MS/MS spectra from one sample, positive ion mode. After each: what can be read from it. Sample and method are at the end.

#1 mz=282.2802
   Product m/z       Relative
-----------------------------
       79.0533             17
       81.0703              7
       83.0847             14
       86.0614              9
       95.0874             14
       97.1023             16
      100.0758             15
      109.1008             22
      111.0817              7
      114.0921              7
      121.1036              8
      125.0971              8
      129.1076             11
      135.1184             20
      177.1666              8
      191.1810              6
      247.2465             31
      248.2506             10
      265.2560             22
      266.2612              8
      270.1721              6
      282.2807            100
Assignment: Fragment formulas: 109.1008 C8H13+, 100.0758 C5H10NO+, 97.1023 C7H13+, 86.0614 C4H8NO+, 83.0847 C6H11+, 79.0533 C6H7+. The ion is C18H36NO+. RT 6.7 min.

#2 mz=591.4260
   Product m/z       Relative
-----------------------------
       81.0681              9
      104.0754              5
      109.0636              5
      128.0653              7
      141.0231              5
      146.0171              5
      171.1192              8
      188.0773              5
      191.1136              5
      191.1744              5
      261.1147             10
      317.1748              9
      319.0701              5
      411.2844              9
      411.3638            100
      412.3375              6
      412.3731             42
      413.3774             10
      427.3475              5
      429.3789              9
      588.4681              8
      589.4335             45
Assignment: Mass differences fit C6H12O6 to 411.3638. Ion formula probably C35H59O7+. Confidence 0.84. RT 6.7 min.
Chance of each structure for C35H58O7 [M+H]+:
CCC(CCC(C)C1CCC2C3C(=O)C=C4CC(OC5OC(CO)C(O)C(O)C5O)CCC4(C)C3CCC12C)C(C)C 0.10
not listed 0.90

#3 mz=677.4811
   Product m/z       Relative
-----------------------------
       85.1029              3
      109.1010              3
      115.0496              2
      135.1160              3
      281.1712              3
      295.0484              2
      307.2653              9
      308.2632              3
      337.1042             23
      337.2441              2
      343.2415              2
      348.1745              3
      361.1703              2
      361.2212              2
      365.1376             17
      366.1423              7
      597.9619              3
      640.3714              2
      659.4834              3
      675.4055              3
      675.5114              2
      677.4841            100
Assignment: Low-mass fragments fit 115.0496 C4H7N2O2+, 109.1010 C8H13+. No confident formula. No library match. RT 6.7 min.

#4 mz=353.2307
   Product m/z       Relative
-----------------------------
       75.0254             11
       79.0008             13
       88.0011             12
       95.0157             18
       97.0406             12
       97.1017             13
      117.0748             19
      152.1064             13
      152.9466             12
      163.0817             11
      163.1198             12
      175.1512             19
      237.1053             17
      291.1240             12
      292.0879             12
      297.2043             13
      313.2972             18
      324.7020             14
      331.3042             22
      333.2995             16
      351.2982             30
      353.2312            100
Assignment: Low-mass fragments fit 97.1017 C7H13+, 97.0406 C4H5N2O+. No confident formula. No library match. RT 6.9 min.

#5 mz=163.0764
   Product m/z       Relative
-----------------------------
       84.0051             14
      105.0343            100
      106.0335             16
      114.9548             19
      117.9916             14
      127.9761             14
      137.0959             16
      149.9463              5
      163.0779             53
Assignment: Ranked ion formulas (unconfirmed): C10H11O2+ (score 0.40, explains 28%). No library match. RT 6.9 min.

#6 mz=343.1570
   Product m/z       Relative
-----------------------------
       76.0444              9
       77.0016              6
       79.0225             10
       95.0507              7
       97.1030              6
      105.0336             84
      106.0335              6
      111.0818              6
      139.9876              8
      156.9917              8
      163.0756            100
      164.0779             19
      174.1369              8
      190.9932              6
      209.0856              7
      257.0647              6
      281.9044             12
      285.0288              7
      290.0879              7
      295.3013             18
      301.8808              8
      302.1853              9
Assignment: Ion formula probably C18H20FN4O2+. Confidence 0.59. RT 7.0 min.

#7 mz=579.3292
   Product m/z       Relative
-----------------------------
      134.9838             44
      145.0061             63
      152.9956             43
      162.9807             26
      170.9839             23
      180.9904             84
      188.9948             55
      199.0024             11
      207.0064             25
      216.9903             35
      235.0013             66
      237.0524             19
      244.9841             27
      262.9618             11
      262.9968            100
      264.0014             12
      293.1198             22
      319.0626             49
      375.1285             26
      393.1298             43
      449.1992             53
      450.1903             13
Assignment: Ion formula probably C28H52O10P+. Confidence 0.67. RT 7.0 min.

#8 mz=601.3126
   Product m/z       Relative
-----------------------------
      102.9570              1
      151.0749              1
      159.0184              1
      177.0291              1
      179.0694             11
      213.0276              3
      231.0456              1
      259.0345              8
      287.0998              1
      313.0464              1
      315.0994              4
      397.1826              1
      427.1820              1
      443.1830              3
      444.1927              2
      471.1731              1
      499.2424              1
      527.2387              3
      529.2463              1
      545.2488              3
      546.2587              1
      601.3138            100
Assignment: Mass differences fit C4H8 to 545.2488. C28H51NaO10P+; most likely C28H51O10P as [M+Na]+. No structure assigned. This ion alone may not settle the call. Confidence 0.74. RT 7.0 min.

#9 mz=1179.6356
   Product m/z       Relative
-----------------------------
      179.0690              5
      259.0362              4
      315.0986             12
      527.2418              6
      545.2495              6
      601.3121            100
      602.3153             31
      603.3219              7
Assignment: Ion formula probably C56H102NaO20P2+. This ion alone may not settle the call. Much of the strong signal is not assigned to this ion. RT 7.0 min.

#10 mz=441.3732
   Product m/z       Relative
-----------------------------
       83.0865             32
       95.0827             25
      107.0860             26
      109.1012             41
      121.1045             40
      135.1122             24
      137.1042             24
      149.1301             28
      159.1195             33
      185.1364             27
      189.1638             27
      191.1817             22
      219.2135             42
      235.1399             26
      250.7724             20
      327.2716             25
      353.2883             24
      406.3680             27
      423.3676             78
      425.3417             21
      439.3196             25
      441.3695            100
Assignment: Peaks explained: 425.3417 C29H45O2+, 189.1638 C14H21+, 109.1012 C8H13+, 107.0860 C8H11+, 83.0865 C6H11+. The ion is C30H49O2+. Much of the strong signal is not assigned to this ion. RT 7.1 min.

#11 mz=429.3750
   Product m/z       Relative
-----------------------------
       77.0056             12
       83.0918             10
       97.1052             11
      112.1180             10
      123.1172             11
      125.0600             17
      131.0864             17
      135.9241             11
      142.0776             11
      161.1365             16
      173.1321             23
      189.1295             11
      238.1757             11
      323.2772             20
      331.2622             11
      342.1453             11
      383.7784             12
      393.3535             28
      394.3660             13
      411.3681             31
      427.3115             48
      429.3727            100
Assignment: Mass differences fit 2 H2O to 393.3535. Ion formula probably C29H49O2+. A better scan would help confirm this. RT 7.1 min.

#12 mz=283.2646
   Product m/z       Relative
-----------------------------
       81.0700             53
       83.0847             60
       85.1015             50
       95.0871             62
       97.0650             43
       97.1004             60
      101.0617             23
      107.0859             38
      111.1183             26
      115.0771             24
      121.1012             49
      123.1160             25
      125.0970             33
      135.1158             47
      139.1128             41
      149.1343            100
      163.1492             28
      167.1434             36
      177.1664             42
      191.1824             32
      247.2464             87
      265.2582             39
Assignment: Assigned ions: 97.1004 C7H13+, 85.1015 C6H13+, 83.0847 C6H11+, 81.0700 C6H9+. The ion is C18H35O2+. May be an in-source fragment. RT 7.3 min.

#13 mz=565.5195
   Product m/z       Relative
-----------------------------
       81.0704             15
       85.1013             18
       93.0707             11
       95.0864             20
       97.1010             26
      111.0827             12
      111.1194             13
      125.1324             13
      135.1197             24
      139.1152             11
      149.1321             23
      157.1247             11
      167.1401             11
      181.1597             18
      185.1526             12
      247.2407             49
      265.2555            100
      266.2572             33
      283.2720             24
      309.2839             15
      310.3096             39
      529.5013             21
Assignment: Fragment formulas: 529.5013 C36H65O2+, 247.2407 C18H31+, 149.1321 C11H17+, 97.1010 C7H13+. The ion is C36H69O4+. Much of the strong signal is not assigned to this ion. RT 7.3 min.

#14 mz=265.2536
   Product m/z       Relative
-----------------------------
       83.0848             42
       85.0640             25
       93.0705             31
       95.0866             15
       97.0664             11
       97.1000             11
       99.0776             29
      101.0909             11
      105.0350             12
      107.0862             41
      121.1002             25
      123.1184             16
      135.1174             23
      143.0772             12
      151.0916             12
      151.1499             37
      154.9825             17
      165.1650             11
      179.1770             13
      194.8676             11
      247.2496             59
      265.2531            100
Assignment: Assigned ions: 107.0862 C8H11+, 83.0848 C6H11+. The ion is C18H33O+. May be an in-source fragment. RT 7.3 min.

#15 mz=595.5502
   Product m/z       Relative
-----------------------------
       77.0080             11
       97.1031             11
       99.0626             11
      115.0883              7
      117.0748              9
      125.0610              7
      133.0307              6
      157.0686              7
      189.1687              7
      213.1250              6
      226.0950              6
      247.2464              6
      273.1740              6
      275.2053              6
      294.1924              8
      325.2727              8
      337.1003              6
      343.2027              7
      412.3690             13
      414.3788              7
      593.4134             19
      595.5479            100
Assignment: Low-mass fragments fit 125.0610 C7H9O2+. No confident formula. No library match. RT 7.4 min.

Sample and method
Sample origin: Homo sapiens
Instrument: maXis
Preparation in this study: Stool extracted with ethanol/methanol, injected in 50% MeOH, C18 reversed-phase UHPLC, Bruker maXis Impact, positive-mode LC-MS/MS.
Sample: material: stool; extract: ethanol extraction; recent antibiotic use: <1 week
Dataset: CMI - UVA Fecal Metabolomics 10.11.2018
